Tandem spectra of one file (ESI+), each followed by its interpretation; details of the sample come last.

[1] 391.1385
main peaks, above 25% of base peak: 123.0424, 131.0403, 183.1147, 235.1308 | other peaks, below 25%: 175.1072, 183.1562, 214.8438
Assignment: Best ion formula, uncertain: C20H23O8+. A better scan would help confirm this. Much of the strong signal is not assigned to this ion. Elutes at 382 s.

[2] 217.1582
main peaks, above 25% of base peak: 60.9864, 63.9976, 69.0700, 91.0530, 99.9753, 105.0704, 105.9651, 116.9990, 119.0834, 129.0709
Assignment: Best ion formula, uncertain: C15H21O+. A better scan would help confirm this. Much of the strong signal is not assigned to this ion. Elutes at 383 s.

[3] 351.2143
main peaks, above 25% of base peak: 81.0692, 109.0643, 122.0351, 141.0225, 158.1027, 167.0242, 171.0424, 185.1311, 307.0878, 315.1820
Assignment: Best ion formula, uncertain: C18H32NaO5+. Another ion of the same compound would help confirm this. Much of the strong signal is not assigned to this ion. Elutes at 374 s.

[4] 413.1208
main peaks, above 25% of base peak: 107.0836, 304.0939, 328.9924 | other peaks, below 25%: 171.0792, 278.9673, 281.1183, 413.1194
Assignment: Best ion formula, uncertain: C20H22NaO8+. Another ion of the same compound would help confirm this. Elutes at 376 s.
Peaks: m/z 413.1194 C20H22NaO8+ precursor; m/z 304.0939 C16H16O6+•

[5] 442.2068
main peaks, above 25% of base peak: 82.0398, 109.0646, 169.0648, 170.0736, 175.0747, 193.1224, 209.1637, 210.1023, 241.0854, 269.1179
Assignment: Best ion formula, uncertain: C21H32NO9+. Another ion of the same compound would help confirm this. Elutes at 377 s.

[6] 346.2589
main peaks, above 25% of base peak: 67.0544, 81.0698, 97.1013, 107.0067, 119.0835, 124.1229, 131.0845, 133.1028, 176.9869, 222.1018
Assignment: Best ion formula, uncertain: C18H36NO5+. Elutes at 373 s.

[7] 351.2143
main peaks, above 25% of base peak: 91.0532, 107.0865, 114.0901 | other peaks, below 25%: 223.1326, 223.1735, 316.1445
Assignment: Best ion formula, uncertain: C18H32NaO5+. Another ion of the same compound would help confirm this. Elutes at 378 s.

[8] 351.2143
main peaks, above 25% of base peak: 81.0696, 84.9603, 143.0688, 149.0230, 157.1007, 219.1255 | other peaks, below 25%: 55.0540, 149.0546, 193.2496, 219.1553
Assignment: Ion formula C18H32NaO5+; adduct and structure open. Another ion of the same compound would help confirm this. Elutes at 367 s.

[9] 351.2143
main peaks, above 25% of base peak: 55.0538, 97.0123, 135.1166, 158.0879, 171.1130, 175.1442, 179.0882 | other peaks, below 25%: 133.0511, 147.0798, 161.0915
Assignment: Ion formula C18H32NaO5+; adduct and structure open. Another ion of the same compound would help confirm this. Elutes at 371 s.

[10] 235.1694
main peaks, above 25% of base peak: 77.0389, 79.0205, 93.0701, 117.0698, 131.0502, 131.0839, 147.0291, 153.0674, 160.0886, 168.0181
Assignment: Ion formula C15H23O2+; adduct and structure open. Much of the strong signal is not assigned to this ion. Elutes at 360 s.

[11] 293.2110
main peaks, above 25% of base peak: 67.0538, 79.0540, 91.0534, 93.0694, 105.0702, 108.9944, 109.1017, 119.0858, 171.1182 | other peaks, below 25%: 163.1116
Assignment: C18H29O3+; most likely C18H28O3 as [M+H]+. No structure assigned. Elutes at 361 s.
Peaks: m/z 163.1116 C11H15O+ (C7H14O2 lost); m/z 119.0858 C9H11+ (C9H18O3 lost); m/z 109.1017 C8H13+ (C10H16O3 lost); m/z 105.0702 C8H9+ (C10H20O3 lost); m/z 93.0694 C7H9+; m/z 91.0534 C7H7+; m/z 79.0540 C6H7+; m/z 67.0538 C5H7+

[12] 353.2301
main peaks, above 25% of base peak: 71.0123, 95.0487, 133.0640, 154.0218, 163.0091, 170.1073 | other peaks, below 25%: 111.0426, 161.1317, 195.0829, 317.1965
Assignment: C18H34NaO5+; most likely C18H34O5 as [M+Na]+. No structure assigned. Another ion of the same compound would help confirm this. Elutes at 381 s.
Peaks: m/z 161.1317 C12H17+ (C6H17NaO5 lost); m/z 133.0640 C9H9O+; m/z 95.0487 C6H7O+; m/z 71.0123 C3H3O2+

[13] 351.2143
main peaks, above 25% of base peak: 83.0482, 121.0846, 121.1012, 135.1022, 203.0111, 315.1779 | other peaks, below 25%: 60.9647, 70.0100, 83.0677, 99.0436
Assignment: Ion formula C18H32NaO5+; adduct and structure open. Another ion of the same compound would help confirm this. Elutes at 364 s.

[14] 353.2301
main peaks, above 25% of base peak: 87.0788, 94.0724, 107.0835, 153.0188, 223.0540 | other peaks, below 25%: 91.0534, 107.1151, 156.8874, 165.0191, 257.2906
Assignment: Ion formula C18H34NaO5+; adduct and structure open. Another ion of the same compound would help confirm this. Elutes at 382 s.

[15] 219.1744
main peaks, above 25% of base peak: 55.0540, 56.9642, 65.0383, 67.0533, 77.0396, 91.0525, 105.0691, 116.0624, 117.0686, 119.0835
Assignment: C15H23O+; most likely C15H22O as [M+H]+. No structure assigned. Elutes at 370 s.
Peaks: m/z 116.0624 C9H8+•; m/z 105.0691 C8H9+ (C7H14O lost); m/z 67.0533 C5H7+ (C10H16O lost); m/z 65.0383 C5H5+ (C10H18O lost); m/z 55.0540 C4H7+ (C11H16O lost)

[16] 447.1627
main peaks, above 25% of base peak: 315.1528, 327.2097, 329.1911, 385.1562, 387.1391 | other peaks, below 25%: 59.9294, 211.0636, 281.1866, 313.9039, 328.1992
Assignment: Best ion formula, uncertain: C21H28NaO9+. Another ion of the same compound would help confirm this. Much of the strong signal is not assigned to this ion. Elutes at 362 s.

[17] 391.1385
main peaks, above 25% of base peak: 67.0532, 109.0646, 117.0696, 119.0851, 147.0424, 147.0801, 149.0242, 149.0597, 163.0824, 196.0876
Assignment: Best ion formula, uncertain: C20H23O8+. Elutes at 378 s.
Peaks: m/z 196.0876 C14H12O+•; m/z 149.0597 C9H9O2+; m/z 147.0801 C10H11O+; m/z 119.0851 C9H11+; m/z 117.0696 C9H9+; m/z 109.0646 C7H9O+; m/z 67.0532 C5H7+

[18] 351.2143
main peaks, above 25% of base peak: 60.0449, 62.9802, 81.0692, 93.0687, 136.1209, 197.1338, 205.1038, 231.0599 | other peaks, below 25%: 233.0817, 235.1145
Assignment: Ion formula C18H32NaO5+; adduct and structure open. Another ion of the same compound would help confirm this. Elutes at 363 s.

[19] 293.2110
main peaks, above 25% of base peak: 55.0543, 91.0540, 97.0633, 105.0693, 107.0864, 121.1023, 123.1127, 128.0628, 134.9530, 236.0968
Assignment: Ion formula C18H29O3+; adduct and structure open. Elutes at 369 s.

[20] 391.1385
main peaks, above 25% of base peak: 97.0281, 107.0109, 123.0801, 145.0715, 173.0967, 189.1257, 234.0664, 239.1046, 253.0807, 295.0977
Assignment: Best ion formula, uncertain: C20H23O8+. A better scan would help confirm this. Elutes at 380 s.

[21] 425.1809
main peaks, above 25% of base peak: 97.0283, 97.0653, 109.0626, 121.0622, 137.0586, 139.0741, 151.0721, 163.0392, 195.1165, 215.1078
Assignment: Best ion formula, uncertain: C21H29O9+. Elutes at 363 s.

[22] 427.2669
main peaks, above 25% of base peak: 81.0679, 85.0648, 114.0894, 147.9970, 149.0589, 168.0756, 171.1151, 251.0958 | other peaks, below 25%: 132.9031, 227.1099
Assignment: Fragments with one fitting formula: 85.0648 C5H9O+. No confident formula. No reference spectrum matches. Elutes at 361 s.

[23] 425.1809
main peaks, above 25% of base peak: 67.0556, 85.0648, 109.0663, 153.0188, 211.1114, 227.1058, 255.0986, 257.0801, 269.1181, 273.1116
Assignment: Best ion formula, uncertain: C21H29O9+. A better scan would help confirm this. Elutes at 376 s.

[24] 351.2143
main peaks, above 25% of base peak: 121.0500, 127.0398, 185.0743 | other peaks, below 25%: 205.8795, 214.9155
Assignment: Ion formula C18H32NaO5+; adduct and structure open. Another ion of the same compound would help confirm this. Much of the strong signal is not assigned to this ion. Elutes at 372 s.

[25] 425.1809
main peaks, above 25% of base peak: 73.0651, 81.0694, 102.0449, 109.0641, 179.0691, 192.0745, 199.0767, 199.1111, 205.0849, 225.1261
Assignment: Best ion formula, uncertain: C21H29O9+. A better scan would help confirm this. Elutes at 375 s.

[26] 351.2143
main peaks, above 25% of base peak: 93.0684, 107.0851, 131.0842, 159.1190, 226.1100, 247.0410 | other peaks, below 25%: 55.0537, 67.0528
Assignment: Best ion formula, uncertain: C18H32NaO5+. Another ion of the same compound would help confirm this. Elutes at 377 s.

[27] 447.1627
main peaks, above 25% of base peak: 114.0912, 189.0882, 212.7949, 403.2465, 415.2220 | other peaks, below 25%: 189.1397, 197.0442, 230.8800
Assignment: Best ion formula, uncertain: C21H28NaO9+. Another ion of the same compound would help confirm this. Much of the strong signal is not assigned to this ion. Elutes at 361 s.

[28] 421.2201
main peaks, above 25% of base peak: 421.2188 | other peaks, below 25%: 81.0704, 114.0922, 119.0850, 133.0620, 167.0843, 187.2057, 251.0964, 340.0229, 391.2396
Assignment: Best ion formula, uncertain: C21H34NaO7+. Elutes at 359 s.

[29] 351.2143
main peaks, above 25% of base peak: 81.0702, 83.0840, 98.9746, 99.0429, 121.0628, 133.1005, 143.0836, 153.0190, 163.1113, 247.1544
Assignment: C18H32NaO5+; most likely C18H32O5 as [M+Na]+. No structure assigned. Another ion of the same compound would help confirm this. Elutes at 368 s.
Peaks: m/z 247.1544 C12H23O5+ (C6H9Na lost); m/z 163.1113 C11H15O+ (C7H17NaO4 lost); m/z 133.1005 C10H13+; m/z 121.0628 C6H10NaO+; m/z 81.0702 C6H9+

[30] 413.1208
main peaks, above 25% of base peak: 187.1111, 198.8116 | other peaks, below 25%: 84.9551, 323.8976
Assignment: Best ion formula, uncertain: C20H22NaO8+. Elutes at 375 s.
Peaks: m/z 187.1111 C13H15O+

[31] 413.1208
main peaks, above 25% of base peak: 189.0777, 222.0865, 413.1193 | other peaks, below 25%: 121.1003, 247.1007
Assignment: Best ion formula, uncertain: C20H22NaO8+. Another ion of the same compound would help confirm this. Elutes at 379 s.
Peaks: m/z 413.1193 C20H22NaO8+ precursor; m/z 121.1003 C9H13+

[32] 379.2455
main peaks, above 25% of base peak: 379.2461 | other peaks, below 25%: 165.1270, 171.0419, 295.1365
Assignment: Best ion formula, uncertain: C20H36NaO5+. Elutes at 383 s.
Structure candidates for C20H36O5 [M+Na]+, most likely first: PGF1alpha (LMFA03010137), CCCCCC(O)C=CC1C(O)CC(O)C1CCCCCCC(=O)O, p=14%; other, p=86%
Peaks: m/z 379.2461 C20H36NaO5+ precursor; m/z 165.1270 C11H17O+

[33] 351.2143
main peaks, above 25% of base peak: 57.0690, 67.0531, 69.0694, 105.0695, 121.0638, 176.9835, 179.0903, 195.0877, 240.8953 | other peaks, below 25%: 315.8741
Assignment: C18H32NaO5+; most likely C18H32O5 as [M+Na]+. No structure assigned. Another ion of the same compound would help confirm this. Elutes at 362 s.
Peaks: m/z 179.0903 C7H15O5+ (C11H17Na lost); m/z 121.0638 C8H9O+; m/z 105.0695 C8H9+; m/z 69.0694 C5H9+; m/z 57.0690 C4H9+

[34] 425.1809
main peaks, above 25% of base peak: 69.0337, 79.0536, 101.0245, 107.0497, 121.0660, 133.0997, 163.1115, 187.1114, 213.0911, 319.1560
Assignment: Best ion formula, uncertain: C21H29O9+. Elutes at 364 s.

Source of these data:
Organism or sample type: Austrobuxus carunculatus
Preparation in this study: Fruit extracted with ethyl acetate; Agilent 6540 Q-TOF LC-MS/MS, DDA, positive ionisation.
Method: Agilent 6540 Q-TOF, DDA, positive mode
Extract: ethyl acetate
Material: fruit
Data set: Austrobuxus carunculatus submission
Repository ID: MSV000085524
